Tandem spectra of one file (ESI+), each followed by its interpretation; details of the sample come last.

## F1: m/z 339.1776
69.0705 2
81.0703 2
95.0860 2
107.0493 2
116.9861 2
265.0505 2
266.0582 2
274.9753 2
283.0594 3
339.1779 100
By mass alone: 107.0493 C7H7O+, 95.0860 C7H11+, 81.0703 C6H9+, 69.0705 C5H9+. CE 27.5.

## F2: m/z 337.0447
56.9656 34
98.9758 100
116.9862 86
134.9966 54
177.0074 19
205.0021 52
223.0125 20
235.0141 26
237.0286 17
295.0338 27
Reads as calcium adduct ion (CaC10H17O10+). CE 27.5.

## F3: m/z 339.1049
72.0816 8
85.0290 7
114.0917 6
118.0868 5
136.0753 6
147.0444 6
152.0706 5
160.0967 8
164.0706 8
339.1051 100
By mass alone: 160.0967 C7H14NO3+, 152.0706 C8H10NO2+, 118.0868 C5H12NO2+, 114.0917 C6H12NO+, 85.0290 C4H5O2+. CE 27.5.

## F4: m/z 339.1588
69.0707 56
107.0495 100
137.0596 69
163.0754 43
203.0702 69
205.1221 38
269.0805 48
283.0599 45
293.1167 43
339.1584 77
Best ion formula, uncertain: C21H23O4+. CE 27.5.
Chance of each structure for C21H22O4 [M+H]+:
Sandwicensin, COc1ccc2c(c1CC=C(C)C)OC1c3ccc(O)cc3OCC21: 15%
COc1ccc2c(c1)OCC1c3cc(CC=C(C)C)c(O)cc3OC21: 7%
Orientanol B, COc1cc2c(cc1CC=C(C)C)C1Oc3cc(O)ccc3C1CO2: 4%
not listed: 74%
Peak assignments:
69.0707: C5H9+
107.0495: C7H7O+
137.0596: C8H9O2+
163.0754: C10H11O2+
203.0702: C12H11O3+
205.1221: C13H17O2+
269.0805: C16H13O4+ (C5H10 lost)
293.1167: C19H17O3+ (C2H6O lost)
339.1584: C21H23O4+ precursor

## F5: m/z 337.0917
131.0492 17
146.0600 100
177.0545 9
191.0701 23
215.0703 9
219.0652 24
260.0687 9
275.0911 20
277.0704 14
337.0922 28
Ion formula C16H17O8+; adduct and structure open. CE 27.5.

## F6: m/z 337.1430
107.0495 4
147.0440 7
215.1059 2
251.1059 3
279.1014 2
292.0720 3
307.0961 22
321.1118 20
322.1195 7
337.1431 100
Likely formula C21H20O4 ([M+H]+, ion C21H21O4+). CE 27.5.
Peak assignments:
107.0495: C7H7O+
147.0440: C9H7O2+
279.1014: C18H15O3+ (C3H6O lost)
307.0961: C19H15O4+ (C2H6 lost)
321.1118: C20H17O4+ (CH4 lost)
322.1195: C20H18O4+•
337.1431: C21H21O4+ precursor

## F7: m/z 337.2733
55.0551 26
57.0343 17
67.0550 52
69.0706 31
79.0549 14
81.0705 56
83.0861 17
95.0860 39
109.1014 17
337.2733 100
Probably MG 18:2, C21H38O4, as [M+H-H2O]+. CE 27.5.
Peak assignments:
55.0551: C4H7+
57.0343: C3H5O+
67.0550: C5H7+
69.0706: C5H9+
79.0549: C6H7+
81.0705: C6H9+
83.0861: C6H11+
95.0860: C7H11+
109.1014: C8H13+
337.2733: C21H37O3+ precursor

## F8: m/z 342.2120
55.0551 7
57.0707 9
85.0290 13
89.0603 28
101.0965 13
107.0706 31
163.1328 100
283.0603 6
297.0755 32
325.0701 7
Likely CCCCOCCOCCOC1OC(CO)C(O)C(O)C1O or a close isomer (C14H28O8, [M+NH4]+). Class: Organooxygen compounds. CE 27.5.
Chance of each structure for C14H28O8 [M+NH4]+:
CCCCOCCOCCOC1OC(CO)C(O)C(O)C1O: 72%
not listed: 28%
Peak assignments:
55.0551: C4H7+
57.0707: C4H9+
85.0290: C4H5O2+
89.0603: C4H9O2+
101.0965: C6H13O+
107.0706: C4H11O3+
163.1328: C8H19O3+

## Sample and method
Study organism: Lespedeza thunbergii subsp. Formosa
Instrument: Q Exactive
Data set: Reference metabolome of Lespedeza thunbergii subsp. Formosa, several tissues, redundant spectra removed
